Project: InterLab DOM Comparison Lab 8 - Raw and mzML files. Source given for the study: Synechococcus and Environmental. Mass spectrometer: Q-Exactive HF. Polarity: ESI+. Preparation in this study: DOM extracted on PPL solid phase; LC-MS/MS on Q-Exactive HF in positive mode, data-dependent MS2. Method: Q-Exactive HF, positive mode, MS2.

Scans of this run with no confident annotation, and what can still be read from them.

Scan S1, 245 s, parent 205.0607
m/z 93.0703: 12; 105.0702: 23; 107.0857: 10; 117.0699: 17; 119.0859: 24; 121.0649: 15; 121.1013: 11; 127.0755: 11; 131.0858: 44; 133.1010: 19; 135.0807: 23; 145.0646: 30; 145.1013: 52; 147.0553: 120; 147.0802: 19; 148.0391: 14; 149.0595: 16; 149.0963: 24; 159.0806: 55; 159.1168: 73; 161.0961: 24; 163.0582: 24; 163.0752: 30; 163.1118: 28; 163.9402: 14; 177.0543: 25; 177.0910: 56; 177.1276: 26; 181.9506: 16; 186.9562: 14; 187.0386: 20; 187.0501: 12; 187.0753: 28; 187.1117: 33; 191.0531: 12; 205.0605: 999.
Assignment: Losses from the precursor: H2O to 187.0501. Small ions: 148.0391 C8H6NO2+, 127.0755 C7H11O2+, 121.1013 C9H13+, 121.0649 C8H9O+, 117.0699 C9H9+, 107.0857 C8H11+, 105.0702 C8H9+.

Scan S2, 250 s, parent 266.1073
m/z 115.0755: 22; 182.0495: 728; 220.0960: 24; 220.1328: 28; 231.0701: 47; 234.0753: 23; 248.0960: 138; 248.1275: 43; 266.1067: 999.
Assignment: Likely CSc1nc(NCC=C(C)CO)c2[nH]cnc2n1 (C11H15N5OS, [M+H]+).
Peak assignments: 182.0495 C6H8N5S+ from *Nc1nc(SC)nc2nc[nH]c12 | 231.0701 C11H11N4S+ (H2O + NH3 lost) | 248.0960 C11H14N5S+ (H2O lost) | 266.1067 C11H16N5OS+ (precursor)
Possible structures for C11H15N5OS [M+H]+ (probability): CSc1nc(NCC=C(C)CO)c2[nH]cnc2n1 77% | none of these 23%

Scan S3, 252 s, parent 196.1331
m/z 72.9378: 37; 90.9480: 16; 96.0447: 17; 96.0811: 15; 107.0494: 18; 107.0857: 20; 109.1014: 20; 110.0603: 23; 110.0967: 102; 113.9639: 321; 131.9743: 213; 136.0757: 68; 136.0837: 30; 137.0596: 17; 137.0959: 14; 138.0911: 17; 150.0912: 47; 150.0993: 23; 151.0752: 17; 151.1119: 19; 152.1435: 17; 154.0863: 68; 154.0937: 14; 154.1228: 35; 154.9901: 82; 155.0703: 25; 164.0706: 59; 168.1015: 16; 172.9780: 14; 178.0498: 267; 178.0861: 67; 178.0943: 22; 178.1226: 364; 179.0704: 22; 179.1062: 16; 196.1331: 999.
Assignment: Best ion formula, uncertain: C11H18NO2+.

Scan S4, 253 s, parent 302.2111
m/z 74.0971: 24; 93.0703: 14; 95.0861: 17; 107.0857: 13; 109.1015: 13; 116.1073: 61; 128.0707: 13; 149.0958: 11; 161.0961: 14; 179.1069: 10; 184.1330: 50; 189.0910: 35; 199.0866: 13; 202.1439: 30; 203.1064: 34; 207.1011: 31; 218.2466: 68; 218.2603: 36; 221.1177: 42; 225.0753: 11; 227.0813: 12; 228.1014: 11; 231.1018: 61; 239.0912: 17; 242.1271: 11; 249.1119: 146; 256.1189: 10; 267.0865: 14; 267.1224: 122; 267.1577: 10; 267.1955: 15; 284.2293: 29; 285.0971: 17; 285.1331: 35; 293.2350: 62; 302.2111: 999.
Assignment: Best ion formula, uncertain: C19H28NO2+.

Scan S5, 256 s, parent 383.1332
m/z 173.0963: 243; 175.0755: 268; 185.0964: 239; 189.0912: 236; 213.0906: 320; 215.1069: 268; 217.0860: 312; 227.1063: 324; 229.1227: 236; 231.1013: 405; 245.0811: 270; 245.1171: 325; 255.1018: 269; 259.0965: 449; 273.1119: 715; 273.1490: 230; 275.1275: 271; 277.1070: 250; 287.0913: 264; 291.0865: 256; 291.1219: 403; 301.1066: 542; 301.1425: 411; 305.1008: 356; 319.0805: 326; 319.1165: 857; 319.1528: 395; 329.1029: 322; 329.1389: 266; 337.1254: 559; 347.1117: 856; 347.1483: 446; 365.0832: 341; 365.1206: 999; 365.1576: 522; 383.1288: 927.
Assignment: Losses from the precursor: 3 H2O to 329.1029.

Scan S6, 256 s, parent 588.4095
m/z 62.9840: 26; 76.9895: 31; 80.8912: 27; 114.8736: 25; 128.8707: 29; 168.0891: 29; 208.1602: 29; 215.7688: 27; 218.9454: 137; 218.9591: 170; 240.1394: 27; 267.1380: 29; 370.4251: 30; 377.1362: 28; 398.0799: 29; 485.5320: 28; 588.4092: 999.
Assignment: Best ion formula, uncertain: C30H55N5NaO5+. This ion alone may not settle the call.

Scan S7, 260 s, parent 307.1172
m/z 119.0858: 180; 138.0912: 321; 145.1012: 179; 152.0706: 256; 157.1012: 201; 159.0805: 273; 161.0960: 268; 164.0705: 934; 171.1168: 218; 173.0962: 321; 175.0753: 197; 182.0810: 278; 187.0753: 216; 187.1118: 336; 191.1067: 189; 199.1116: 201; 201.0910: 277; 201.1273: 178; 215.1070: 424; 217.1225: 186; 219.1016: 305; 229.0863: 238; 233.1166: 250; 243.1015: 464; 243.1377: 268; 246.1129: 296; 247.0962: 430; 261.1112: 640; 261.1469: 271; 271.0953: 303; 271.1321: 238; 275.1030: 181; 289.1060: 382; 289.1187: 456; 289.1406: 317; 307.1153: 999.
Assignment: Losses from the precursor: CH2O2 to 261.1112, C2H4O2 to 247.0962, CH2O2 + H2O to 243.1015, C2H2O3 to 233.1166. Small ions: 171.1168 C13H15+, 161.0960 C11H13O+, 157.1012 C12H13+, 152.0706 C8H10NO2+, 145.1012 C11H13+, 138.0912 C8H12NO+, 119.0858 C9H11+.

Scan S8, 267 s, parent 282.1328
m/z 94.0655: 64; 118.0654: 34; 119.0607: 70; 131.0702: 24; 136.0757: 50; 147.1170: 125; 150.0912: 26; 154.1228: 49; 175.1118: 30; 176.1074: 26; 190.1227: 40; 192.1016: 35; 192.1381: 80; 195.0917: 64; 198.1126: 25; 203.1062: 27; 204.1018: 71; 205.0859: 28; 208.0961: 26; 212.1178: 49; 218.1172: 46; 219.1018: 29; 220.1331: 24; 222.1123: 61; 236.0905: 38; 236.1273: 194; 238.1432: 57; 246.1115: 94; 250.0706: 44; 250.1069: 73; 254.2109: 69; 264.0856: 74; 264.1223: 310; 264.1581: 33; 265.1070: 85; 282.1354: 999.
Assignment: Best ion formula, uncertain: C14H20NO5+.

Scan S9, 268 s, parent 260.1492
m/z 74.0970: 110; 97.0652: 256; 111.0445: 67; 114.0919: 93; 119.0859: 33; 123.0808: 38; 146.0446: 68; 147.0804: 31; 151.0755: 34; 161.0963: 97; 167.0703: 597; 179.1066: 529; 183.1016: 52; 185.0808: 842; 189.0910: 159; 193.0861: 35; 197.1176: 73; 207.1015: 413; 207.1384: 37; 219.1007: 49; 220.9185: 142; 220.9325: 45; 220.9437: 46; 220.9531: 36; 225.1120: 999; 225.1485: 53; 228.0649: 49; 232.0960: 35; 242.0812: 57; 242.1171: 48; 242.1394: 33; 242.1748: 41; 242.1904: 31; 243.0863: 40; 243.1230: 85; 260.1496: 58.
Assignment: Ion C12H22NO5+, likely [M+NH4]+ of C12H18O5; structure open. This scan alone may not settle the call.
Peak assignments: 97.0652 C6H9O+ | 111.0445 C6H7O2+ | 161.0963 C11H13O+ (CH9NO4 lost) | 167.0703 C9H11O3+ (C3H11NO2 lost) | 179.1066 C11H15O2+ (CH7NO3 lost) | 183.1016 C10H15O3+ (C2H7NO2 lost) | 185.0808 C9H13O4+ (C3H9NO lost) | 189.0910 C12H13O2+ (H9NO3 lost) | 197.1176 C11H17O3+ (CH5NO2 lost) | 207.1015 C12H15O3+ (2 H2O + NH3 lost) | 225.1120 C12H17O4+ (H2O + NH3 lost) | 243.1230 C12H19O5+ (NH3 lost) | 260.1496 C12H22NO5+ (precursor)
Possible structures for C12H18O5 [M+NH4]+ (probability): [(5R,10S)-10-methyl-2,7-dioxooxecan-5-yl] acetate, CC(=O)OC1CCC(=O)OC(C)CCC(=O)C1 11% | none of these 89%

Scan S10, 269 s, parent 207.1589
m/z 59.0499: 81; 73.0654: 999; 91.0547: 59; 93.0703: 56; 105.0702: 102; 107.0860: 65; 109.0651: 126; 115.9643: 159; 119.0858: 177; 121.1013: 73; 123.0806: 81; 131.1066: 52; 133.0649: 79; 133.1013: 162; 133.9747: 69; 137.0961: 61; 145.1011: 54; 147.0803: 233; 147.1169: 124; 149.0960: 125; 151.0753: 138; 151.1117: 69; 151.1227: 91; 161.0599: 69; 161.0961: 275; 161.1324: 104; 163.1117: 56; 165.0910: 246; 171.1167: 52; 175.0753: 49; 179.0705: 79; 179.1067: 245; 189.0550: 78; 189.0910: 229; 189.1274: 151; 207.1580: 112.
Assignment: Ion C10H23O4+, likely [M+H]+ of C10H22O4; structure open.

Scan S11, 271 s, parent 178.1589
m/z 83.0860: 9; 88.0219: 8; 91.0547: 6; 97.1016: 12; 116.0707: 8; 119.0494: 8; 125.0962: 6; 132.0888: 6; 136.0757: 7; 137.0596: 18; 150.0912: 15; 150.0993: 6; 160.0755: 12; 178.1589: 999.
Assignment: Best ion formula, uncertain: C12H20N+.

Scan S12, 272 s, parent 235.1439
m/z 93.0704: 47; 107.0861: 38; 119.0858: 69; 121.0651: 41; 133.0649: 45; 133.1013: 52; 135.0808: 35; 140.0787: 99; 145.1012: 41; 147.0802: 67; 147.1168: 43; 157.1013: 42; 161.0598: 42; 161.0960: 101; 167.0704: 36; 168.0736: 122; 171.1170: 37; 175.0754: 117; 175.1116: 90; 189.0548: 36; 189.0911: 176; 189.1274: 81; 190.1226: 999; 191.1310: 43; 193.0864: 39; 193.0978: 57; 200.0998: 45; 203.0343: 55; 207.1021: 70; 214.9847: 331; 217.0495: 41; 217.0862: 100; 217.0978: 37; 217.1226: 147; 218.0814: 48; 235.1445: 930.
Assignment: Ion C13H19N2O2+, likely [M+H]+ of C13H18N2O2; structure open.
Peak assignments: 93.0704 C7H9+ | 119.0858 C9H11+ | 121.0651 C8H9O+ | 133.0649 C9H9O+ | 133.1013 C10H13+ | 145.1012 C11H13+ (C2H6N2O2 lost) | 147.0802 C10H11O+ (C3H8N2O lost) | 147.1168 C11H15+ (C2H4N2O2 lost) | 157.1013 C12H13+ (CH6N2O2 lost) | 161.0598 C10H9O2+ (C3H10N2 lost) | 161.0960 C11H13O+ (C2H6N2O lost) | 175.0754 C11H11O2+ (C2H8N2 lost) | 175.1116 C12H15O+ (CH4N2O lost) | 189.0911 C12H13O2+ (CH6N2 lost) | 190.1226 C12H16NO+ (CH3NO lost) | 193.0978 C10H13N2O2+ (C3H6 lost) | 235.1445 C13H19N2O2+ (precursor)

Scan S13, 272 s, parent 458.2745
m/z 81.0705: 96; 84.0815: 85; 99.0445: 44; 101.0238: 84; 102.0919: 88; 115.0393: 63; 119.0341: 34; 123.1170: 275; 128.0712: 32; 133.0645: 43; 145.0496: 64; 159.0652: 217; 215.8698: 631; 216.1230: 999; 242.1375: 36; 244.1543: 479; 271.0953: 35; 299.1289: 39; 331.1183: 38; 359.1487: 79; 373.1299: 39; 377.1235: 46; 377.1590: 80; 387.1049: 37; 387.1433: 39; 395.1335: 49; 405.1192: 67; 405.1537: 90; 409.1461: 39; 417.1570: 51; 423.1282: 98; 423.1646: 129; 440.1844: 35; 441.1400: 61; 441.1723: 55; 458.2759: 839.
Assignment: Tentatively CCCOC(=O)CCC(=O)OC1CC(C)(C)N(CCOC(=O)CCC(=O)OC)C(C)(C)C1 (C23H39NO8, [M+H]+).
Peak assignments: 81.0705 C6H9+ | 84.0815 C5H10N+ | 99.0445 C5H7O2+ | 101.0238 C4H5O3+ | 102.0919 C5H12NO+ | 115.0393 C5H7O3+ | 123.1170 C9H15+ | 133.0645 C9H9O+ | 145.0496 C6H9O4+ | 159.0652 C7H11O4+ | 216.1230 C10H18NO4+ | 244.1543 C12H22NO4+ | 458.2759 C23H40NO8+ (precursor)
Possible structures for C23H39NO8 [M+H]+ (probability): CCCOC(=O)CCC(=O)OC1CC(C)(C)N(CCOC(=O)CCC(=O)OC)C(C)(C)C1 58% | none of these 42%

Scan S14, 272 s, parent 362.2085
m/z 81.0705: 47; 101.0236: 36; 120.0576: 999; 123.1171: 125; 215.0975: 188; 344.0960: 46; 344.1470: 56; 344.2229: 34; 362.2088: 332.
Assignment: Small ions: 123.1171 C9H15+. Candidate ion formulas, none certain: C17H33NO5P+ (score 0.43, explains 58%).

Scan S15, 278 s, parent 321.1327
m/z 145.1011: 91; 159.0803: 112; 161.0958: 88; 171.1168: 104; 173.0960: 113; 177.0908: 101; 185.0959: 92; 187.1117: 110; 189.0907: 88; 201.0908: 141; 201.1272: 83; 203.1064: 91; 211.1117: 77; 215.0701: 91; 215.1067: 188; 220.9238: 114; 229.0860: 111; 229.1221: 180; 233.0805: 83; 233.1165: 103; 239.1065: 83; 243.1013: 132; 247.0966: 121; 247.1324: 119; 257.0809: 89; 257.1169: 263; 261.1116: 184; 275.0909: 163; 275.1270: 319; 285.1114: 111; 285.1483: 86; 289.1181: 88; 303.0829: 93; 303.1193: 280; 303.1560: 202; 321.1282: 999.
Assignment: Losses from the precursor: CH2O2 to 275.1270, C2H6O to 275.0909, C2H4O2 to 261.1116, CH2O2 + H2O to 257.1169. Small ions: 173.0960 C12H13O+, 171.1168 C13H15+, 161.0958 C11H13O+, 159.0803 C11H11O+, 145.1011 C11H13+.

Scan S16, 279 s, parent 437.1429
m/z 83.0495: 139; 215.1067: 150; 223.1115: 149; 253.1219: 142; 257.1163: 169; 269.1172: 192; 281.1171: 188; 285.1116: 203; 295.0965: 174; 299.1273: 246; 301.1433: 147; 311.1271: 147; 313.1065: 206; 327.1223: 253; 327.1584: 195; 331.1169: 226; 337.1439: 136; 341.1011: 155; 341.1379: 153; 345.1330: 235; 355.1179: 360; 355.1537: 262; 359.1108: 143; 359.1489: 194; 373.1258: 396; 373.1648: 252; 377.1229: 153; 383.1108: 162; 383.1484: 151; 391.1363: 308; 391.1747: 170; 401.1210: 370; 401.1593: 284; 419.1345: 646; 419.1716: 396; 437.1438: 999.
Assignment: Losses from the precursor: H2O to 419.1345, C2H4O2 to 377.1229. Small ions: 83.0495 C5H7O+.
